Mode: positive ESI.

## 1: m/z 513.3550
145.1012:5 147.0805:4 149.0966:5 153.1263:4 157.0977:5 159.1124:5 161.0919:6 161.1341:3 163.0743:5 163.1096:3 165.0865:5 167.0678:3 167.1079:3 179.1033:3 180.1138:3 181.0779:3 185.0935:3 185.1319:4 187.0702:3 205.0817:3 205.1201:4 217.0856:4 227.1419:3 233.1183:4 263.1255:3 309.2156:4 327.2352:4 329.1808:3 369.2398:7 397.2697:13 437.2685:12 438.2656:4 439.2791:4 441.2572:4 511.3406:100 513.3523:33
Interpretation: Ion formula probably C30H50NaO5+. Retention 4.9 min.

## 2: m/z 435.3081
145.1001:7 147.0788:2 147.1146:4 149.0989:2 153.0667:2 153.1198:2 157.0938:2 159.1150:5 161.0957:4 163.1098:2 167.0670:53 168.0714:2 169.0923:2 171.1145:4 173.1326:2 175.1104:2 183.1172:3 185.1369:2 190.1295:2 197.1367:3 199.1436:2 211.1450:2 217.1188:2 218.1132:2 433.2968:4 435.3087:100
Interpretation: Candidate ion formulas, none certain: C24H44NaO5+ (51% of fragment height). Retention 4.9 min.

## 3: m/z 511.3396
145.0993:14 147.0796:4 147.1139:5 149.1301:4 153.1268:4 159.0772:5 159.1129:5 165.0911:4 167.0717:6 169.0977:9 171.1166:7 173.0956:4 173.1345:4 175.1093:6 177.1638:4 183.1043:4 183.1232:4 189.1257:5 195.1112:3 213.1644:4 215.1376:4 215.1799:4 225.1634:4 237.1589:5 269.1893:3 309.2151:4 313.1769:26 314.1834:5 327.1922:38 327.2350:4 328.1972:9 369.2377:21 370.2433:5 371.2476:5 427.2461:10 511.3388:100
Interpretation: Ion formula probably C30H48NaO5+. Retention 5.0 min.
Assigned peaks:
- 511.3388: C30H48NaO5+ (precursor)
- 369.2377: C22H34NaO3+
- 327.1922: C19H28NaO3+
- 314.1834: C18H27NaO3+•
- 313.1769: C18H26NaO3+
- 269.1893: C19H25O+
- 225.1634: C17H21+
- 189.1257: C13H17O+
- 177.1638: C13H21+
- 175.1093: C10H16NaO+
- 173.0956: C12H13O+
- 165.0911: C10H13O2+
- 159.0772: C9H12NaO+
- 153.1268: C10H17O+
- 147.0796: C10H11O+

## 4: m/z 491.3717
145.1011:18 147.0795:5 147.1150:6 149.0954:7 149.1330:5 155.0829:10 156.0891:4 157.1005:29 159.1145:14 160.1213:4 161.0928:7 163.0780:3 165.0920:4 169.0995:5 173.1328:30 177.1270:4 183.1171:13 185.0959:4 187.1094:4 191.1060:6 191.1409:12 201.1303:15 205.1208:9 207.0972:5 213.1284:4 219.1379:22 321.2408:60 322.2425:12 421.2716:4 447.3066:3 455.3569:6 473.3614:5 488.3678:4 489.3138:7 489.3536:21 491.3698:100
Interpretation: Ion formula probably C30H51O5+. This scan alone may not settle the call. Retention 5.1 min.
Assigned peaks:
- 491.3698: C30H51O5+ (precursor)
- 473.3614: C30H49O4+ (H2O lost)
- 447.3066: C27H43O5+ (C3H8 lost)
- 321.2408: C20H33O3+
- 219.1379: C14H19O2+
- 205.1208: C13H17O2+
- 191.1060: C12H15O2+
- 185.0959: C13H13O+
- 183.1171: C14H15+
- 177.1270: C12H17O+
- 149.0954: C10H13O+
- 147.0795: C10H11O+

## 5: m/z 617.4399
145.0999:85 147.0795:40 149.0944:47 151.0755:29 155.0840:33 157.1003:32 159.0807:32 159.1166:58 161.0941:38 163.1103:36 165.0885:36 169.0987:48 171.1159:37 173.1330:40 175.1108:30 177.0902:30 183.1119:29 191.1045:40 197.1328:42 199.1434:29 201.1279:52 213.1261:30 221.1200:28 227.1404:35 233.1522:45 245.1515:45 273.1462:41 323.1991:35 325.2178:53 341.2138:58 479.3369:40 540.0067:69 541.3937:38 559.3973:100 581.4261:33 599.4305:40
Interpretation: Ion formula probably C37H61O7+. Retention 5.1 min.
Assigned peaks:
- 599.4305: C37H59O6+ (H2O lost)
- 559.3973: C34H55O6+ (C3H6O lost)
- 479.3369: C28H47O6+
- 323.1991: C22H27O2+
- 273.1462: C17H21O3+
- 245.1515: C16H21O2+
- 233.1522: C15H21O2+
- 213.1261: C15H17O+
- 177.0902: C11H13O2+
- 175.1108: C12H15O+
- 163.1103: C11H15O+
- 159.0807: C11H11O+
- 155.0840: C12H11+
- 151.0755: C9H11O2+
- 147.0795: C10H11O+

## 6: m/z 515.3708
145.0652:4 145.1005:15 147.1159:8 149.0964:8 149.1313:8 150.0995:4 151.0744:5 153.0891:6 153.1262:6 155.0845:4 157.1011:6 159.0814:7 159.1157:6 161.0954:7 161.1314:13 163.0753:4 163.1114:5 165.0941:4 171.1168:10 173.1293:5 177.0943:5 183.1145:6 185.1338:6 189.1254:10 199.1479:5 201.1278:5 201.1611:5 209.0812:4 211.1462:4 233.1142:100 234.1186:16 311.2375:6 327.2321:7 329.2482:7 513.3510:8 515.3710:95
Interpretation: Ion formula probably C30H52NaO5+. Another ion of the same compound would help confirm this. Retention 5.2 min.
Assigned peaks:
- 515.3710: C30H52NaO5+ (precursor)
- 233.1142: C12H18NaO3+
- 199.1479: C15H19+
- 163.1114: C11H15O+
- 163.0753: C10H11O2+
- 161.0954: C11H13O+
- 155.0845: C12H11+
- 153.1262: C10H17O+
- 151.0744: C9H11O2+
- 149.1313: C11H17+
- 149.0964: C10H13O+
- 145.0652: C10H9O+

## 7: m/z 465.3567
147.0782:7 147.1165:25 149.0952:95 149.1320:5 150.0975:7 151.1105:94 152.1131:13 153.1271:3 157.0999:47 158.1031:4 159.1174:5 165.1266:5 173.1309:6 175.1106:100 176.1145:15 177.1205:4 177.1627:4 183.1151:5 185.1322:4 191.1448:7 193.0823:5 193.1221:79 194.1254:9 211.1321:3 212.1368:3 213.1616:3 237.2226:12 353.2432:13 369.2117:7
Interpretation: Ion C28H49O5+, likely [M+H]+ of C28H48O5; structure open. Retention 5.2 min.
Assigned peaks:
- 193.1221: C12H17O2+
- 175.1106: C12H15O+
- 165.1266: C11H17O+
- 151.1105: C10H15O+
- 149.1320: C11H17+
- 149.0952: C10H13O+

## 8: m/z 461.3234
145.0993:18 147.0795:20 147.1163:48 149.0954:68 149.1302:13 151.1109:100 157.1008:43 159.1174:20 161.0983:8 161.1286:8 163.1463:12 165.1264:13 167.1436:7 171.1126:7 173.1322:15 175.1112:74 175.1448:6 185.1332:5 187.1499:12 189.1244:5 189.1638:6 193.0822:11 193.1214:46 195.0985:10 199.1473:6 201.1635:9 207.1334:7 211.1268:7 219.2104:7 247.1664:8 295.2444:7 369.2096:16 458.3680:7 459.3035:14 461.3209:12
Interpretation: Fragments with one fitting formula: 149.0954 C10H13O+. Candidate ion formulas, none certain: C26H46NaO5+ (73% of fragment height). Retention 5.2 min.

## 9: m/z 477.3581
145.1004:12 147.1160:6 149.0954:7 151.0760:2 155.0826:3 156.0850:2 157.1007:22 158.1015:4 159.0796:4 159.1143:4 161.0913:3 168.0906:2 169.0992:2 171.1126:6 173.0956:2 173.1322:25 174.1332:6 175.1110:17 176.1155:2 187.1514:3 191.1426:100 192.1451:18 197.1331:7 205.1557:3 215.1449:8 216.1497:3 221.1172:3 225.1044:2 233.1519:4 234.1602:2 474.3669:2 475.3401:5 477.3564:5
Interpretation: Ion formula probably C29H49O5+. Retention 5.3 min.
Assigned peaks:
- 477.3564: C29H49O5+ (precursor)
- 233.1519: C15H21O2+
- 191.1426: C13H19O+
- 175.1110: C12H15O+
- 149.0954: C10H13O+

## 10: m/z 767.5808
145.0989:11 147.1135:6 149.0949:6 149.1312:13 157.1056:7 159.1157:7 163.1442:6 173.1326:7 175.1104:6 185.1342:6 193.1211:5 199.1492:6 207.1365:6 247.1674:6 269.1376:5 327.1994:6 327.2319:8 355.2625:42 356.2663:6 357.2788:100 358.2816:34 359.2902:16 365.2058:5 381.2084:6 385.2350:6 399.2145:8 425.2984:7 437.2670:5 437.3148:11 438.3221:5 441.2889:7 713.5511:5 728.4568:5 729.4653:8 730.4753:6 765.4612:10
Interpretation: Ion C48H79O7+, likely [M+H]+ of C48H78O7; structure open. Likely class: Steroids and steroid derivatives. Retention 5.4 min.
Assigned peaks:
- 713.5511: C48H73O4+ (3 H2O lost)
- 437.2670: C28H37O4+
- 399.2145: C24H31O5+
- 385.2350: C24H33O4+
- 357.2788: C24H37O2+
- 355.2625: C24H35O2+
- 327.2319: C22H31O2+
- 269.1376: C14H21O5+
- 247.1674: C16H23O2+
- 207.1365: C13H19O2+
- 193.1211: C12H17O2+
- 175.1104: C12H15O+
- 149.1312: C11H17+
- 149.0949: C10H13O+

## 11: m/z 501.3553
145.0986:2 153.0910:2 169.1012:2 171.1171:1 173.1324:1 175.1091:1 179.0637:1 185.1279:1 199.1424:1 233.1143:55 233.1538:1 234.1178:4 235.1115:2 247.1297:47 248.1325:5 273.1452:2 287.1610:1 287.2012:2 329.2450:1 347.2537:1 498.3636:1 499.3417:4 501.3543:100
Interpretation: Ion formula probably C29H50NaO5+. Retention 5.5 min.
Assigned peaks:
- 501.3543: C29H50NaO5+ (precursor)
- 247.1297: C13H20NaO3+
- 233.1143: C12H18NaO3+

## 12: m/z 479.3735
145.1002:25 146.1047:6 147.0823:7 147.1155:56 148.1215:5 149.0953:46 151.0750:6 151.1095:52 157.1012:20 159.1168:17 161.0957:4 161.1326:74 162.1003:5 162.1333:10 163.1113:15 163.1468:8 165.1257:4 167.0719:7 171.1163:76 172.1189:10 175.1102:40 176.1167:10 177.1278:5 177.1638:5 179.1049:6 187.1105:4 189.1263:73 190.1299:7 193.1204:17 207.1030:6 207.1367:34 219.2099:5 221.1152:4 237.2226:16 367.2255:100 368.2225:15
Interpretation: Ion formula probably C29H51O5+. Retention 5.5 min.
Assigned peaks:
- 219.2099: C16H27+
- 207.1367: C13H19O2+
- 189.1263: C13H17O+
- 187.1105: C13H15O+
- 177.1638: C13H21+
- 175.1102: C12H15O+
- 163.1468: C12H19+
- 163.1113: C11H15O+
- 161.0957: C11H13O+
- 151.0750: C9H11O2+
- 149.0953: C10H13O+

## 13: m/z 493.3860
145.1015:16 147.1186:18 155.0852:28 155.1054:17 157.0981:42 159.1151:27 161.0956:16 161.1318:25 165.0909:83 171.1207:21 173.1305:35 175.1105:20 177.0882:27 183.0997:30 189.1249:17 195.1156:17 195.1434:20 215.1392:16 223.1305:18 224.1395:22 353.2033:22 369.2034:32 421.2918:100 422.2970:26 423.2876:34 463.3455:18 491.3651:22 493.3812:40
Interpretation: Ion formula probably C30H53O5+. This scan alone may not settle the call. Retention 5.5 min.

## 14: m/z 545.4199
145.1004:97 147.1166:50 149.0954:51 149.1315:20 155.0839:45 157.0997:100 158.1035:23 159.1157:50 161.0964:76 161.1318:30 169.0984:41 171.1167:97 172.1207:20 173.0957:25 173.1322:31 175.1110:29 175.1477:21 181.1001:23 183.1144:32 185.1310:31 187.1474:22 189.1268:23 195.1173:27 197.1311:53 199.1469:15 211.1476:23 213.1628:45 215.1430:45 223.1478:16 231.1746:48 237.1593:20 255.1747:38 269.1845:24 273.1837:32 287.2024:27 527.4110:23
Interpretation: Ion formula probably C34H57O5+. Retention 5.6 min.
Assigned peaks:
- 273.1837: C18H25O2+
- 223.1478: C17H19+
- 215.1430: C15H19O+
- 213.1628: C16H21+
- 211.1476: C16H19+
- 199.1469: C15H19+
- 197.1311: C15H17+
- 189.1268: C13H17O+
- 187.1474: C14H19+
- 181.1001: C14H13+
- 175.1477: C13H19+
- 175.1110: C12H15O+
- 173.0957: C12H13O+
- 161.0964: C11H13O+
- 149.1315: C11H17+
- 149.0954: C10H13O+

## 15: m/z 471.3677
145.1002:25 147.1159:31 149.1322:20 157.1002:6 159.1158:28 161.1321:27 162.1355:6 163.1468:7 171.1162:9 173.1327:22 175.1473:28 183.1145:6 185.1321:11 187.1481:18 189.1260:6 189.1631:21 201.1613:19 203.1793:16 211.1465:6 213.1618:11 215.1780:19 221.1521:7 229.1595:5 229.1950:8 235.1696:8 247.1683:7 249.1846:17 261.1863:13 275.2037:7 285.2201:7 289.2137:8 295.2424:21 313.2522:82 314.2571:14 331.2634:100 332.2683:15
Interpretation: Ion formula probably C27H51O6+. Retention 5.6 min.
Assigned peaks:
- 249.1846: C16H25O2+
- 247.1683: C16H23O2+
- 229.1950: C17H25+
- 221.1521: C14H21O2+
- 215.1780: C16H23+
- 211.1465: C16H19+
- 203.1793: C15H23+
- 189.1631: C14H21+
- 189.1260: C13H17O+
- 187.1481: C14H19+
- 175.1473: C13H19+
- 163.1468: C12H19+
- 149.1322: C11H17+

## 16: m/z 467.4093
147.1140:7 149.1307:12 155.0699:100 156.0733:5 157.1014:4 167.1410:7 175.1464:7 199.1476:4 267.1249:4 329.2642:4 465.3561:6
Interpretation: Ion formula probably C29H55O4+. Retention 5.7 min.
Assigned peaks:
- 155.0699: C8H11O3+

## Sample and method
Acquired on: maXis
Method: LC-MS/MS, maXis Q-ToF, positive mode
Material: synthetic acyl ester mixture with fatty acid C22:5
Run type: standard
Study: Synthetic mixtures of acyl esters
Repository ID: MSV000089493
